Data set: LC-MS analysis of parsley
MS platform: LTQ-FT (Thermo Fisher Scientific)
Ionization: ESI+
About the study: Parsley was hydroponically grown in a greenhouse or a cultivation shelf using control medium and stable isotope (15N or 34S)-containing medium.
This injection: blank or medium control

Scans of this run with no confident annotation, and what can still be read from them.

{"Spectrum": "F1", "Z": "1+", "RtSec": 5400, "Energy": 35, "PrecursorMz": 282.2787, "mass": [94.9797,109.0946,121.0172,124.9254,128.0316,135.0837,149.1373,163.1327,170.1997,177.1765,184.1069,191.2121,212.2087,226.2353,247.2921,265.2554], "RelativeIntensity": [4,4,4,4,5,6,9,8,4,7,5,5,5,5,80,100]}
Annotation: Ion formula probably C18H36NO+. This ion alone may not settle the call.

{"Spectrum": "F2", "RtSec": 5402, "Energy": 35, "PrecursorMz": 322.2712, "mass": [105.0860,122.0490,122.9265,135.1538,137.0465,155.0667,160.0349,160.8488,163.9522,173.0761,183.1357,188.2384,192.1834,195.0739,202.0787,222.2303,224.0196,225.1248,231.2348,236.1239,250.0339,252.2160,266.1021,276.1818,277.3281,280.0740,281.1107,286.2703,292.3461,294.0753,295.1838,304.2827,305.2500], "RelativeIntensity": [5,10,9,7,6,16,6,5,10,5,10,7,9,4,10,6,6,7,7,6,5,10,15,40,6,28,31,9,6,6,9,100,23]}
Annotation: Ion formula probably C18H37NNaO2+. This ion alone may not settle the call. Much of the strong signal is not assigned to this ion.

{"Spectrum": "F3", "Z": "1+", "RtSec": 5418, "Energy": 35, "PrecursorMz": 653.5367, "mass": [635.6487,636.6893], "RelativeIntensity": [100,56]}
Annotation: Likely inorganic or metal-containing ion.

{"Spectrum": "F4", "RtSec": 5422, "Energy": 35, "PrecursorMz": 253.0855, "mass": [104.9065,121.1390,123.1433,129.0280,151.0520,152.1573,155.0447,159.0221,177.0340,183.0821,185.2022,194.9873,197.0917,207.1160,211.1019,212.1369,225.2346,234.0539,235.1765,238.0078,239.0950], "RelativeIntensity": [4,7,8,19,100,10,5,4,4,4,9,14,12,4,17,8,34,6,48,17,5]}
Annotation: Ion formula probably C16H13O3+. This ion alone may not settle the call. Much of the strong signal is not assigned to this ion. The spectrum may be mixed.

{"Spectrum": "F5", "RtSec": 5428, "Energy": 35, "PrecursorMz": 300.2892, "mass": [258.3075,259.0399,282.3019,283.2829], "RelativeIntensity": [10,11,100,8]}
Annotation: Ion formula probably C18H38NO2+. Much of the strong signal is not assigned to this ion.

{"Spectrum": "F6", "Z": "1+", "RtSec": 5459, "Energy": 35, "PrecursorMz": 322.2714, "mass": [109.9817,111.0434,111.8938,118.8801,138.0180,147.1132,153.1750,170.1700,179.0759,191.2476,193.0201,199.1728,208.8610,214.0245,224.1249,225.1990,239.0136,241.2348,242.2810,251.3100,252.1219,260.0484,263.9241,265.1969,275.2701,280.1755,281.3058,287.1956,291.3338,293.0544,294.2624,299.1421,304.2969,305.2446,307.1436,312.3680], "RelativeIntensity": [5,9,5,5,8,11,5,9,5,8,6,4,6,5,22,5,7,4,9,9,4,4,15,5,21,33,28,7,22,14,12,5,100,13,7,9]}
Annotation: Ion formula probably C18H37NNaO2+. This ion alone may not settle the call. Much of the strong signal is not assigned to this ion.

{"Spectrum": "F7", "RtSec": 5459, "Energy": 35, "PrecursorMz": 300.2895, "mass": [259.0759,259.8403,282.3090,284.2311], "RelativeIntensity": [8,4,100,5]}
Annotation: Ion formula probably C18H38NO2+. Much of the strong signal is not assigned to this ion.

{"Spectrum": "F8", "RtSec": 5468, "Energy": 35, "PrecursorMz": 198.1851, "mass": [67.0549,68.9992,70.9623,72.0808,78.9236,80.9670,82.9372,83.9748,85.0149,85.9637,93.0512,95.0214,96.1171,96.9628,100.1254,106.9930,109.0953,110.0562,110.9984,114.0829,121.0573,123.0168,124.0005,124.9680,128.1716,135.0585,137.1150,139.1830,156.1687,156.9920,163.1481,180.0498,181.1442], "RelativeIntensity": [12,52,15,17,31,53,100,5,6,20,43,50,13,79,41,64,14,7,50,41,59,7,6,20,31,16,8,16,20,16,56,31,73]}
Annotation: Ion formula probably C12H24NO+. Much of the strong signal is not assigned to this ion.

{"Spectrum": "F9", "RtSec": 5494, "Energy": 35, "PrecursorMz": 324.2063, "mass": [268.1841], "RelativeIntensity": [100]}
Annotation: Ion formula probably C20H26N3O+. This scan alone may not settle the call.

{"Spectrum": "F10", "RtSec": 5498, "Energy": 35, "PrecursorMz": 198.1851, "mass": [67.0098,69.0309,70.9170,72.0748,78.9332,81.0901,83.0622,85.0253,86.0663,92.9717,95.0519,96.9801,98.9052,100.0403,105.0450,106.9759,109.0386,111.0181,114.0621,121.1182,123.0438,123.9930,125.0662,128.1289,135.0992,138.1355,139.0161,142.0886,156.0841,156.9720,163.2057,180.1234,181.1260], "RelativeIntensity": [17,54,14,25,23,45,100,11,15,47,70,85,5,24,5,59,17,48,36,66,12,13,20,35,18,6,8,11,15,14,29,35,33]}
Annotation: Ion formula probably C12H24NO+. Much of the strong signal is not assigned to this ion.

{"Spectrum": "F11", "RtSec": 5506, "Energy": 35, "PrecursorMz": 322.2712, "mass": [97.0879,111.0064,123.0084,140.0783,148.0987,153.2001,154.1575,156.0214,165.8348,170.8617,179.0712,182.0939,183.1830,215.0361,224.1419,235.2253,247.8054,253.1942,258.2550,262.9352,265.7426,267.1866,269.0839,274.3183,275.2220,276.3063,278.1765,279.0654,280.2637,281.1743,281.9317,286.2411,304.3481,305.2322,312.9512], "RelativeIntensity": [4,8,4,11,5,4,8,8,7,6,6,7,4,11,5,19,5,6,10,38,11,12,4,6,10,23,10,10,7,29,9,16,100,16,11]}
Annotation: Ion formula probably C18H37NNaO2+. This ion alone may not settle the call. Much of the strong signal is not assigned to this ion.

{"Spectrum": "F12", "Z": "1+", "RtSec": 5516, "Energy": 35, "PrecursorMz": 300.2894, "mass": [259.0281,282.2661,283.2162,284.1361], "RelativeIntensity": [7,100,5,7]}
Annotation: Ion formula probably C18H38NO2+. Much of the strong signal is not assigned to this ion.

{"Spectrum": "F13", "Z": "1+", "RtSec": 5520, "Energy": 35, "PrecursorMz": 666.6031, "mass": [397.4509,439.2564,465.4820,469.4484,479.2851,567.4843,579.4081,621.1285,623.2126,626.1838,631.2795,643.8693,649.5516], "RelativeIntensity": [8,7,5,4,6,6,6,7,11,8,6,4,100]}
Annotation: Ion formula probably C41H80NO5+. Much of the strong signal is not assigned to this ion.

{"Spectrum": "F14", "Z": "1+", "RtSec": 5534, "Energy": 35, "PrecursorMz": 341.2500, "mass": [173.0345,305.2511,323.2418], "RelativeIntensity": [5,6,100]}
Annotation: Formula candidates: C20H37O2S+ (41% of fragment height). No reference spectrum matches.

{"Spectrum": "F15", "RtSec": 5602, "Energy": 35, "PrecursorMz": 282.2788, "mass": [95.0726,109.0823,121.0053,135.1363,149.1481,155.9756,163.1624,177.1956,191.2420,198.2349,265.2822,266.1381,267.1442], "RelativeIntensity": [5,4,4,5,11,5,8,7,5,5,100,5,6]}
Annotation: Ion formula probably C18H36NO+. Much of the strong signal is not assigned to this ion.

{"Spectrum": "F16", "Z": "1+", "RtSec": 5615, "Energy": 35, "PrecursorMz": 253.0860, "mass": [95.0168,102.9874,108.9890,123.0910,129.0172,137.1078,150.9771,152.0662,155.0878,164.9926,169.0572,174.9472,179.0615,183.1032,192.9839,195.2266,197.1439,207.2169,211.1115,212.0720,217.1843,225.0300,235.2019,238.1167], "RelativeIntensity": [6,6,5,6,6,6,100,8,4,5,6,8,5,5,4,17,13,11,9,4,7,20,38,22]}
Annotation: Fragments with one fitting formula: 137.1078 C8H13N2+, 123.0910 C7H11N2+. No formula scored well. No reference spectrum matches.
